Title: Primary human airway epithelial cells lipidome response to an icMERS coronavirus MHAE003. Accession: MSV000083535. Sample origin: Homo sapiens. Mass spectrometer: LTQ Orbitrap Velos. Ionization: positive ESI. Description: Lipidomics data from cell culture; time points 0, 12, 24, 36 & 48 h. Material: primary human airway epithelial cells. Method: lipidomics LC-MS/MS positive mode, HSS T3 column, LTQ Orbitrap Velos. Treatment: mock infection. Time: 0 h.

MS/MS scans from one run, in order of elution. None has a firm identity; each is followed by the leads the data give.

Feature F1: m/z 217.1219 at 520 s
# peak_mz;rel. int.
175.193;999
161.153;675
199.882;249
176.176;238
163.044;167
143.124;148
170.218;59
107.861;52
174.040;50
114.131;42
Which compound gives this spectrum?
The ion is C14H17O2+. A better scan would help confirm this. Much of the strong signal is not assigned to this ion.

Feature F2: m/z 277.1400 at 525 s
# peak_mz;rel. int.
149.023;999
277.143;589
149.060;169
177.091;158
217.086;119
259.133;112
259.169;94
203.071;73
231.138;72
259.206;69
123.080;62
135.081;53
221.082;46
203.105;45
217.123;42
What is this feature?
Likely formula C16H20O4 ([M+H]+, ion C16H21O4+).
Fragment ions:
- 277.143: C16H21O4+ (precursor)
- 259.133: C16H19O3+ loss of H2O
- 231.138: C15H19O2+ loss of CH2O2
- 221.082: C12H13O4+ loss of C4H8
- 217.123: C14H17O2+ loss of C2H4O2
- 217.086: C13H13O3+ loss of C3H8O
- 203.071: C12H11O3+ loss of C4H10O
- 177.091: C11H13O2+ loss of C5H8O2
- 149.060: C9H9O2+ loss of C7H12O2
- 149.023: C8H5O3+ loss of C8H16O
- 135.081: C9H11O+ loss of C7H10O3
- 123.080: C8H11O+ loss of C8H10O3

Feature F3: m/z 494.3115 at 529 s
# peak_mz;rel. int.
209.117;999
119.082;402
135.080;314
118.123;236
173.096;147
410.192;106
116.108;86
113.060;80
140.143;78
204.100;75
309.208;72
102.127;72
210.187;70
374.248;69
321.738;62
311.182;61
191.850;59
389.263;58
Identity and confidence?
Ion formula probably C27H44NO7+. A better scan would help confirm this.
Fragment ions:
- 374.248: C26H32NO+ loss of CH12O6
- 309.208: C18H29O4+ loss of C9H15NO3
- 209.117: C12H17O3+
- 173.096: C12H13O+
- 135.080: C9H11O+
- 113.060: C6H9O2+

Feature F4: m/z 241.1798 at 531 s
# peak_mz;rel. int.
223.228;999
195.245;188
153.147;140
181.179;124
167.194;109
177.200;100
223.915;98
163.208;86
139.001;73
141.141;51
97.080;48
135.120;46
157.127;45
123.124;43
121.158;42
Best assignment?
The ion is C14H25O3+. A better scan would help confirm this. Much of the strong signal is not assigned to this ion.

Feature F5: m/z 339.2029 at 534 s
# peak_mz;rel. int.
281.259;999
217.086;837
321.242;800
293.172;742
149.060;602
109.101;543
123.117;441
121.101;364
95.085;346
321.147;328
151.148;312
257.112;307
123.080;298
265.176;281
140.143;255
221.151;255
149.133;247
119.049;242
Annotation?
Low-mass fragments fit 151.148 C11H19+, 149.133 C11H17+, 140.143 C9H18N+, 123.117 C9H15+, 121.101 C9H13+, 109.101 C8H13+, 95.085 C7H11+.

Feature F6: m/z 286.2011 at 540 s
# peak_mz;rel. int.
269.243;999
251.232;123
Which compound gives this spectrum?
Ion formula probably C15H28NO4+. A better scan would help confirm this. Much of the strong signal is not assigned to this ion.

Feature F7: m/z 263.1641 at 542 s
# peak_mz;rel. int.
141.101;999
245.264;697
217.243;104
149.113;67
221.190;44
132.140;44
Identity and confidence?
The ion is C16H23O3+. A better scan would help confirm this. Much of the strong signal is not assigned to this ion.

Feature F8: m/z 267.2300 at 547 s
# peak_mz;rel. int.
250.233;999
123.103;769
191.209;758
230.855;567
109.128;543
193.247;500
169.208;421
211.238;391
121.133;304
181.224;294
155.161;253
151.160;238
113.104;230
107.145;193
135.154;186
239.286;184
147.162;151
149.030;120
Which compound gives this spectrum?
Ion formula probably C17H31O2+. A better scan would help confirm this. Much of the strong signal is not assigned to this ion.

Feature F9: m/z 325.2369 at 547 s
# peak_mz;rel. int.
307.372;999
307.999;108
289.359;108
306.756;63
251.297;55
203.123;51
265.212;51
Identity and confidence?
The ion is C19H33O4+. A better scan would help confirm this. Much of the strong signal is not assigned to this ion.

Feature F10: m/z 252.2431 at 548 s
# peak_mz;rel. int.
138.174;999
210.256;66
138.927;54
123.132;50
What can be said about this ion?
The ion is C15H30N3+. A better scan would help confirm this. Much of the strong signal is not assigned to this ion.

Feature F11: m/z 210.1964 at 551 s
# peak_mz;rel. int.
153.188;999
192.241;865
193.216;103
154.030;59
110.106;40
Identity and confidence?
The ion is C12H24N3+. A better scan would help confirm this. Much of the strong signal is not assigned to this ion.

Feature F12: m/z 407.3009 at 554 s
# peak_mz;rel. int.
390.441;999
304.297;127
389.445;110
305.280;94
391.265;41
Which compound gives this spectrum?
Ion formula probably C22H39N4O3+. A better scan would help confirm this. Much of the strong signal is not assigned to this ion.

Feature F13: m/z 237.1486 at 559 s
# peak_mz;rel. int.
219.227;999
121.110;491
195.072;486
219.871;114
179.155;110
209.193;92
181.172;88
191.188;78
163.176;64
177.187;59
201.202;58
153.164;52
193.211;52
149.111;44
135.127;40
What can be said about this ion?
Ion formula probably C14H21O3+. A better scan would help confirm this. Much of the strong signal is not assigned to this ion.

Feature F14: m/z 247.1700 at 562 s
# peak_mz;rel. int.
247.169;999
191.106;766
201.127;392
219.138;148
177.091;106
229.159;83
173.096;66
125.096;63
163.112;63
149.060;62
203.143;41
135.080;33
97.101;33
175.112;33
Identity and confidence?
Likely formula C16H22O2 ([M+H]+, ion C16H23O2+).
Fragment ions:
- 247.169: C16H23O2+ (precursor)
- 229.159: C16H21O+ loss of H2O
- 219.138: C14H19O2+ loss of C2H4
- 203.143: C14H19O+ loss of C2H4O
- 201.127: C14H17O+ loss of C2H6O
- 191.106: C12H15O2+ loss of C4H8
- 177.091: C11H13O2+ loss of C5H10
- 175.112: C12H15O+ loss of C4H8O
- 173.096: C12H13O+ loss of C4H10O
- 163.112: C11H15O+ loss of C5H8O
- 149.060: C9H9O2+ loss of C7H14
- 135.080: C9H11O+ loss of C7H12O
- 125.096: C8H13O+ loss of C8H10O
- 97.101: C7H13+ loss of C9H10O2

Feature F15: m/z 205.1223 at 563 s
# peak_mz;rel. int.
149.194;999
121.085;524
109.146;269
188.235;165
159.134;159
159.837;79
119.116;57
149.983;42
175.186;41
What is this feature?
Ion formula probably C13H17O2+. A better scan would help confirm this. Much of the strong signal is not assigned to this ion.

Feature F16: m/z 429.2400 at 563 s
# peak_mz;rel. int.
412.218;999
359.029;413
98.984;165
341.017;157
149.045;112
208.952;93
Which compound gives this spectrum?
Likely siloxane background ion. A better scan would help confirm this.

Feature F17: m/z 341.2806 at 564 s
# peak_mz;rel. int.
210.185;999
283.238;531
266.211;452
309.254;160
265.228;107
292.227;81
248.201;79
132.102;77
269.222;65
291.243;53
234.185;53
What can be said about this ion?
Neutral losses: CH4O to 309.254. Tentative formulas, best first: C19H37N2O3+ (score 0.18, explains 91%).

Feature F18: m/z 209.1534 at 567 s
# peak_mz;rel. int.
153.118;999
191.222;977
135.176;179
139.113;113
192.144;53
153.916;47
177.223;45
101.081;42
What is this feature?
Ion formula probably C13H21O2+. A better scan would help confirm this. Much of the strong signal is not assigned to this ion.

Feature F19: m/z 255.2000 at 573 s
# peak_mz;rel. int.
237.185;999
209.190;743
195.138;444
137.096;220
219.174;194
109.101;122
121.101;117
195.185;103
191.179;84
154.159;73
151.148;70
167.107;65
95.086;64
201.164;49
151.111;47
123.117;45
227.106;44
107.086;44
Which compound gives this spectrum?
Not annotated.

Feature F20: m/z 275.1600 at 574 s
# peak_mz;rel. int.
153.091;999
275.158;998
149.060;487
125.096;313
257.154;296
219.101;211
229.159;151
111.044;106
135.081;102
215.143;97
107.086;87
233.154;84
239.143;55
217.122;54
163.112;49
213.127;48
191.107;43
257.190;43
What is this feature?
Low-mass fragments fit 107.086 C8H11+. Tentative formulas, best first: C12H23N2O5+ (score 0.09, explains 57%).

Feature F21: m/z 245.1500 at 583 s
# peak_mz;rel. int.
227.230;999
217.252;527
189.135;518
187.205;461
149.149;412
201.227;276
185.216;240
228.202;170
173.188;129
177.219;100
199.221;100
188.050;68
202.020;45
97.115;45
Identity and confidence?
Ion formula probably C14H22NaO2+. Another ion of the same compound would help confirm this. Much of the strong signal is not assigned to this ion.

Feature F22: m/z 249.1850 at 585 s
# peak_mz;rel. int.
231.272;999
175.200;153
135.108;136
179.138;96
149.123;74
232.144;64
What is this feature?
The ion is C16H25O2+. A better scan would help confirm this. Much of the strong signal is not assigned to this ion.

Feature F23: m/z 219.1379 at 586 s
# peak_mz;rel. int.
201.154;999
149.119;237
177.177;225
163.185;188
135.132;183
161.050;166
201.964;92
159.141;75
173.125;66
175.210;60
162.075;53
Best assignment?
Ion formula probably C14H19O2+. A better scan would help confirm this. Much of the strong signal is not assigned to this ion.

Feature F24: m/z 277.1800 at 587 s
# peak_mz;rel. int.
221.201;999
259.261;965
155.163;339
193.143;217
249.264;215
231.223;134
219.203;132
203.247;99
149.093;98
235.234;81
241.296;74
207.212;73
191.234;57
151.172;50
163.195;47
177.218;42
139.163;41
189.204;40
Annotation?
Ion formula probably C17H25O3+. A better scan would help confirm this. Much of the strong signal is not assigned to this ion.

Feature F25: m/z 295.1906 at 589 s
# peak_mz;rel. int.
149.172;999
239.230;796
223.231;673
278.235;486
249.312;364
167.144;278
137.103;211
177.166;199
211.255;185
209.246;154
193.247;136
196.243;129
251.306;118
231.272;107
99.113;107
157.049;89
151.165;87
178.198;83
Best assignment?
Ion formula probably C17H27O4+. A better scan would help confirm this. Much of the strong signal is not assigned to this ion.
